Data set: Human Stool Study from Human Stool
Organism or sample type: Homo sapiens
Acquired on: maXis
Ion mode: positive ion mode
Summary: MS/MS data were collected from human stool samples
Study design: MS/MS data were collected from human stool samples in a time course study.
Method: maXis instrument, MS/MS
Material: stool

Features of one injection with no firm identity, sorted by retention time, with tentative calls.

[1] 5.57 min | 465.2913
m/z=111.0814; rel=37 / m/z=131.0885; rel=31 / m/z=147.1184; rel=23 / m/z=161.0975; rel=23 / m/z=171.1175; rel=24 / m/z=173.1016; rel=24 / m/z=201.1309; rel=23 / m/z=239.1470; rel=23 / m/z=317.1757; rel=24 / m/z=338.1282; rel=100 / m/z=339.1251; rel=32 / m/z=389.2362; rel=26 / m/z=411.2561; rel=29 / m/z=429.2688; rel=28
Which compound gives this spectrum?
Neutral losses: 2 H2O to 429.2688.

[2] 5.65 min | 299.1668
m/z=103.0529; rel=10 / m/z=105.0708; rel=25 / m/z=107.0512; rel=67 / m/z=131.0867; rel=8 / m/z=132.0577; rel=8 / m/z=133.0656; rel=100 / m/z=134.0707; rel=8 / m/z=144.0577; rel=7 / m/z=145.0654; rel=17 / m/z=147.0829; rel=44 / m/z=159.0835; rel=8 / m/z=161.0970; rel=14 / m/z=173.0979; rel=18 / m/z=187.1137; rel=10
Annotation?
Tentative formulas, best first: C16H27O3S+ (93% of fragment height). If right, neutral C16H26O3S, [M+H]+. If C16H27O3S+: main product ions: 173.0979 C9H17OS+, 161.0970 C11H13O+, 159.0835 C8H15OS+, 147.0829 C7H15OS+, 145.0654 C10H9O+, 133.0656 C9H9O+, 131.0867 C10H11+, 107.0512 C4H11OS+, 105.0708 C8H9+, 103.0529 C8H7+.

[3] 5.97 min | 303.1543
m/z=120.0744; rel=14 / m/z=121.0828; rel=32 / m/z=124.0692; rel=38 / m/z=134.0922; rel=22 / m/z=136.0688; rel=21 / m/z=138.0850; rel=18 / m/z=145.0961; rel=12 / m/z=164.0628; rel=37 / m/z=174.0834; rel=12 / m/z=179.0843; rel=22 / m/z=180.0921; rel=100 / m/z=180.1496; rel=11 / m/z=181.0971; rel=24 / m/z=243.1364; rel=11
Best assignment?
Not annotated.

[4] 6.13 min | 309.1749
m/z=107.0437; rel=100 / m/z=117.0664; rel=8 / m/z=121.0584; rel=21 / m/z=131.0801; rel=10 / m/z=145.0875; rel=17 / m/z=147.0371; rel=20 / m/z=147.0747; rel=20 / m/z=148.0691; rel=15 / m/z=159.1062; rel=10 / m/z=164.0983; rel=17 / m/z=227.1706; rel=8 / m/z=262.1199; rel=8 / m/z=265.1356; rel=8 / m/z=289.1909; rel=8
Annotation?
Fragments with one fitting formula: 147.0747 C5H11N2O3+, 131.0801 C5H11N2O2+.

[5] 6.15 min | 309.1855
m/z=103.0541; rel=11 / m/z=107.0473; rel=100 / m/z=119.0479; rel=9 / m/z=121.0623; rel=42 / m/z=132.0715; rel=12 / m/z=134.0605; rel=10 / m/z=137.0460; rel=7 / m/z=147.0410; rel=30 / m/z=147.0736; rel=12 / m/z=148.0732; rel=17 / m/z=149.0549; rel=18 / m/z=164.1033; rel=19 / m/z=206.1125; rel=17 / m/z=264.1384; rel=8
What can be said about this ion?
Not annotated.

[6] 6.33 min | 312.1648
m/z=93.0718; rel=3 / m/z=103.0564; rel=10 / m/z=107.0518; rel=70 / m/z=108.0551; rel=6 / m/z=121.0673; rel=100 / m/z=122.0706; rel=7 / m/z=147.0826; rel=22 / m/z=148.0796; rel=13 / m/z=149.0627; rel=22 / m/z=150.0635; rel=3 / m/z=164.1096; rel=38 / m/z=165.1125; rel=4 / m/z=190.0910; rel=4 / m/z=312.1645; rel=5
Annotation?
Tentative formulas, best first: C16H26NO3S+ (88% of fragment height).

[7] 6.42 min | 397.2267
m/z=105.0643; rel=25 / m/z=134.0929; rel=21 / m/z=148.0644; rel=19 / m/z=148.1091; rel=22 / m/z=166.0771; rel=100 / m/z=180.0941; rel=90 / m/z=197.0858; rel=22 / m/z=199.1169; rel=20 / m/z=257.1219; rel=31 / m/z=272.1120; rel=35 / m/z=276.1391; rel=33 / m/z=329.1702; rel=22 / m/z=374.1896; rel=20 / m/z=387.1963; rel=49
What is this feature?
Fragments with one fitting formula: 105.0643 C3H9N2O2+.

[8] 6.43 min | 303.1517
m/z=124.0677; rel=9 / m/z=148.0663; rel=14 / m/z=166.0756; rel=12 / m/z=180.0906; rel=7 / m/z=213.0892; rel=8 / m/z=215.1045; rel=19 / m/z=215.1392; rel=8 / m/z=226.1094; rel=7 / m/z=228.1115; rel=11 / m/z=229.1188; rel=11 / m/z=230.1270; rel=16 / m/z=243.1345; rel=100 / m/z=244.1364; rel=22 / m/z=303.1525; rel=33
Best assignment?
Tentative formulas, best first: C13H23N2O6+ (76% of fragment height).

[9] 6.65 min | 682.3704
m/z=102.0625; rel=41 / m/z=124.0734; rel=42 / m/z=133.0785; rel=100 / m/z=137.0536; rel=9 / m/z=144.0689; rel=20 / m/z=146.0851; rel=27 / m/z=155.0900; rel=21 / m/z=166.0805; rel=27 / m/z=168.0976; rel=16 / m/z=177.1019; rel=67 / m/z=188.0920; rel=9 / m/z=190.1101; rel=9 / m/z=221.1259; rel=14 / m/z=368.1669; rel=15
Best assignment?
Not annotated.

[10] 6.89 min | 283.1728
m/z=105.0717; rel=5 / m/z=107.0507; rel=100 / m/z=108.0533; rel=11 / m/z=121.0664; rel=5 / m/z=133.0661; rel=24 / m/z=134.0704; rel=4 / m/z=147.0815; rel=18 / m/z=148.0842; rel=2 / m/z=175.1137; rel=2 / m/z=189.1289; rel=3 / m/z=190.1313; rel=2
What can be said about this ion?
Tentative formulas, best first: C16H27O2S+ (78% of fragment height).

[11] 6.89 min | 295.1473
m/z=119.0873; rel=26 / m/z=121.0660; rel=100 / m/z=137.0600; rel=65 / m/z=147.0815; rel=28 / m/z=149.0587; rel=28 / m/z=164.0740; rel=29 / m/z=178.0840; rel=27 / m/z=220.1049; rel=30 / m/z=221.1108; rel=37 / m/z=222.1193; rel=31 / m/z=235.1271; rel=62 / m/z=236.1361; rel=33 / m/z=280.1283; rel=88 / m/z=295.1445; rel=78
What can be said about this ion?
Neutral losses: C2H4O2 to 235.1271. Tentative formulas, best first: C11H23N2O7+ (83% of fragment height).

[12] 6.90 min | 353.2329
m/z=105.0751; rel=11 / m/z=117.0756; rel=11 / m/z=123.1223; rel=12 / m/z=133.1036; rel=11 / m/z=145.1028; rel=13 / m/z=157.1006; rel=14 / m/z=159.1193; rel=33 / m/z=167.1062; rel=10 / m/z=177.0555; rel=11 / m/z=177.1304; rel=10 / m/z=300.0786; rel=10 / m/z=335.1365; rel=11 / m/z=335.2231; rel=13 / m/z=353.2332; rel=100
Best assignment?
Ion formula probably C20H33O5+.

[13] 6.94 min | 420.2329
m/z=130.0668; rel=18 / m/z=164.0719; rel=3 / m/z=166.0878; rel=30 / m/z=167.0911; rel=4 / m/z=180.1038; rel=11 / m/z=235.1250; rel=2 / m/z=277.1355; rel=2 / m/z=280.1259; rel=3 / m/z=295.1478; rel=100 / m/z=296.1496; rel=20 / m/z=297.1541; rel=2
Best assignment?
Ion formula probably C25H30N3O3+. (p = 0.61).
Peaks: 295.1478 C23H19+ | 180.1038 C10H14NO2+ | 166.0878 C9H12NO2+ | 130.0668 C9H8N+

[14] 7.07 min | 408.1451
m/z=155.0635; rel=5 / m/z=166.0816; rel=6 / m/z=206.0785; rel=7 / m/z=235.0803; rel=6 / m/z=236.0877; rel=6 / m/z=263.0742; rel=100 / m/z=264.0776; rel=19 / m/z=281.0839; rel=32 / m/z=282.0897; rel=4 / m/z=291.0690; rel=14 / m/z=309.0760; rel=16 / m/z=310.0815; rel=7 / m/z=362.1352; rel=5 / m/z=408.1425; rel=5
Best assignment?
Ion formula probably C23H22NO6+. (p = 0.51).
Peaks: 408.1425 C23H22NO6+ (precursor) | 362.1352 C22H20NO4+ loss of CH2O2 | 309.0760 C18H13O5+ loss of C5H9NO

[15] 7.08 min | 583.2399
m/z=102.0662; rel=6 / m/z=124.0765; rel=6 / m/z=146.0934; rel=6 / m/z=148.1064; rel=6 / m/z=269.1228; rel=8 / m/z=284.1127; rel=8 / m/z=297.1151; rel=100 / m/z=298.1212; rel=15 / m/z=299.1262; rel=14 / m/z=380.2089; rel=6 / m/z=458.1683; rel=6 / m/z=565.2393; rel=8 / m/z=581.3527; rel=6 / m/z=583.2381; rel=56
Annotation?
Fragments with one fitting formula: 148.1064 C5H14N3O2+. Tentative formulas, best first: C26H39N4O9S+ (96% of fragment height).

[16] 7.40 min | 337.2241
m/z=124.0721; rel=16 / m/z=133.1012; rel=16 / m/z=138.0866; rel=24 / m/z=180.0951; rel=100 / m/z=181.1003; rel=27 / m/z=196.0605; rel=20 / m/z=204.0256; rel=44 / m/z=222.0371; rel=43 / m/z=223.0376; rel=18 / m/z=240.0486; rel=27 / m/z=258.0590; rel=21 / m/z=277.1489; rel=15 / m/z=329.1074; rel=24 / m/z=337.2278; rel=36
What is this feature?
Unknown.

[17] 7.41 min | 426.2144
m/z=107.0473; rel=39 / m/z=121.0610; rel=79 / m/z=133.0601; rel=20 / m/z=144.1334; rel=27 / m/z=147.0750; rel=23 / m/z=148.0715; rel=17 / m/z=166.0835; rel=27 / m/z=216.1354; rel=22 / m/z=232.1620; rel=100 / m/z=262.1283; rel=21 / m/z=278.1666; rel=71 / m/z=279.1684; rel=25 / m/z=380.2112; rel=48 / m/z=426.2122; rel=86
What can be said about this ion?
Neutral losses: CH2O2 to 380.2112. Fragments with one fitting formula: 147.0750 C5H11N2O3+.

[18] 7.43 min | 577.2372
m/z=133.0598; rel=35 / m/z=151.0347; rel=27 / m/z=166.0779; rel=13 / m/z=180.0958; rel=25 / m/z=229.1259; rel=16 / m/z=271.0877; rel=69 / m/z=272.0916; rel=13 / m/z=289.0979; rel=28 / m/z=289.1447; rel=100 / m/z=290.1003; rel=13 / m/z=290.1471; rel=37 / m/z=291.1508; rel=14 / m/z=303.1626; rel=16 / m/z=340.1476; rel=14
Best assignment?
Tentative formulas, best first: C27H37N4O8S+ (100% of fragment height).

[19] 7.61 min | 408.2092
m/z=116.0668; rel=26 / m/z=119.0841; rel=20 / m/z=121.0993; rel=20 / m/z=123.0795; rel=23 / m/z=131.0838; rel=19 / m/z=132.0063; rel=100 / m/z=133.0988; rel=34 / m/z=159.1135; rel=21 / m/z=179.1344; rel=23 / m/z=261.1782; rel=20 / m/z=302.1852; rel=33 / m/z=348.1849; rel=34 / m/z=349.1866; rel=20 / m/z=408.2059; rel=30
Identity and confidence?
No confident match or formula.

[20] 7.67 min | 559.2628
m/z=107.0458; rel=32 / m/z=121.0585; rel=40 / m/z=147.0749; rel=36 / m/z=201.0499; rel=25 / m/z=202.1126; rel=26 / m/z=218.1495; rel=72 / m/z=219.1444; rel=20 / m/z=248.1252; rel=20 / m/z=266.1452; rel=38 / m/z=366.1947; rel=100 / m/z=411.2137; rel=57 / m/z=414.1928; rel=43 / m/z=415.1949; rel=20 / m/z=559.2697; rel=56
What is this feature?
Fragments with one fitting formula: 147.0749 C5H11N2O3+.

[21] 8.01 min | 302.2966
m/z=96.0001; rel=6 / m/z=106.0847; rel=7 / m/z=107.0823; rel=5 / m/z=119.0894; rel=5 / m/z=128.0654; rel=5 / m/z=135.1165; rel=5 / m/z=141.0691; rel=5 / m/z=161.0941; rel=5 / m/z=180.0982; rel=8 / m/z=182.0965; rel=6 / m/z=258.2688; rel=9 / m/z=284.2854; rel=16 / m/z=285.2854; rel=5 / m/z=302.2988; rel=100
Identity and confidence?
Neutral losses: H2O to 284.2854.

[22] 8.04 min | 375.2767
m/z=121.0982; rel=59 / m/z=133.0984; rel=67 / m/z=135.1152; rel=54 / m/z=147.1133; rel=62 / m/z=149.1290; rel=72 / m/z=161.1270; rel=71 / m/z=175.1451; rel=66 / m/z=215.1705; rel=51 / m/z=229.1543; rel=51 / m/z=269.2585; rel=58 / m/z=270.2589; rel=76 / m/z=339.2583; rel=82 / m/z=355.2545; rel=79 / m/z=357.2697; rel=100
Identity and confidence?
Neutral losses: H2O to 357.2697, 2 H2O to 339.2583.

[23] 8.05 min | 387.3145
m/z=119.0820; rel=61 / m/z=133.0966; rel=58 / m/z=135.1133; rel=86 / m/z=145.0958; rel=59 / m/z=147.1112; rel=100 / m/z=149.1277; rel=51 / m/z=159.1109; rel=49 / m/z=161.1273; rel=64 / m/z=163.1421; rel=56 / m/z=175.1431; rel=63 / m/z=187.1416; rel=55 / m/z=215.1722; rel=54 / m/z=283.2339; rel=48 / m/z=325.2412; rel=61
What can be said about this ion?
Fragments with one fitting formula: 147.1112 C6H15N2O2+, 145.0958 C6H13N2O2+.

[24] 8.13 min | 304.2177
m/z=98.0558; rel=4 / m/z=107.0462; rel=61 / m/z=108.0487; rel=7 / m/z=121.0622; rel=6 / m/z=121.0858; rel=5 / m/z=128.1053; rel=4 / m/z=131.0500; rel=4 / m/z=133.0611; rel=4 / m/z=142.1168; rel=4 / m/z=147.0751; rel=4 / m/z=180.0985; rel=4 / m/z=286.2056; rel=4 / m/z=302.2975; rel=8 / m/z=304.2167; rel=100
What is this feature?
Not annotated.

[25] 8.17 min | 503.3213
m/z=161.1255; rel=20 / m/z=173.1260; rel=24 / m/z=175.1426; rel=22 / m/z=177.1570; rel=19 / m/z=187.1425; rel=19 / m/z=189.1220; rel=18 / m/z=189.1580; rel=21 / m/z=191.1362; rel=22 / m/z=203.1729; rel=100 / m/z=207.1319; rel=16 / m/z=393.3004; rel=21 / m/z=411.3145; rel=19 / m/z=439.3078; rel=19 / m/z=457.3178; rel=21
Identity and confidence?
Neutral losses: CH2O2 to 457.3178, CH2O2 + H2O to 439.3078.

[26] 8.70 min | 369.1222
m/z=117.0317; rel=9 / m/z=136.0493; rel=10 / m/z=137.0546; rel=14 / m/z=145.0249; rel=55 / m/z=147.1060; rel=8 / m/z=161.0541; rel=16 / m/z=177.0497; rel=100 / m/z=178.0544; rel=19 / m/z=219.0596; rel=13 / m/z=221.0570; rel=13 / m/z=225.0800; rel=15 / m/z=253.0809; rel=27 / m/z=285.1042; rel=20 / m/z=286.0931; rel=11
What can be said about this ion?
Tentative formulas, best first: C15H21N4O5S+ (97% of fragment height).

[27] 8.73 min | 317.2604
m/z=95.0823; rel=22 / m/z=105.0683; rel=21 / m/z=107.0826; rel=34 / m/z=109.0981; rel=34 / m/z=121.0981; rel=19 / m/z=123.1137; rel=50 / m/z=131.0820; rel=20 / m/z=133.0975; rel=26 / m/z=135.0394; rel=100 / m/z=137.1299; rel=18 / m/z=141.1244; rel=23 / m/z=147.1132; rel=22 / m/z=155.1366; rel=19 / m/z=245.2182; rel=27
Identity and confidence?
Unknown.

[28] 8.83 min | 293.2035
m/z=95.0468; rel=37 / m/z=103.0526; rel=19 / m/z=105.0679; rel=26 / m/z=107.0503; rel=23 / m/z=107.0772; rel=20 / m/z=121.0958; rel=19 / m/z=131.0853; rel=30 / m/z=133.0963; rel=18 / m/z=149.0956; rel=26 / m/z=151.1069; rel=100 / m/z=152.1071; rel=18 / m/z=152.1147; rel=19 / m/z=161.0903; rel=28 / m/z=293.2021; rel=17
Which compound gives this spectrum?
Fragments with one fitting formula: 161.0903 C6H13N2O3+, 121.0958 C4H13N2O2+.

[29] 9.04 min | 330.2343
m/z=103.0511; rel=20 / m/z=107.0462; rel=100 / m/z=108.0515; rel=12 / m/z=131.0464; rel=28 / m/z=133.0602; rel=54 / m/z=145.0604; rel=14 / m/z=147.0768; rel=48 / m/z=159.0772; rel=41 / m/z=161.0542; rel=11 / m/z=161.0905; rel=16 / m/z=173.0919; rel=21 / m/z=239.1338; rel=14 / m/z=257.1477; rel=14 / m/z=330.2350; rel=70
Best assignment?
Fragments with one fitting formula: 161.0905 C6H13N2O3+.
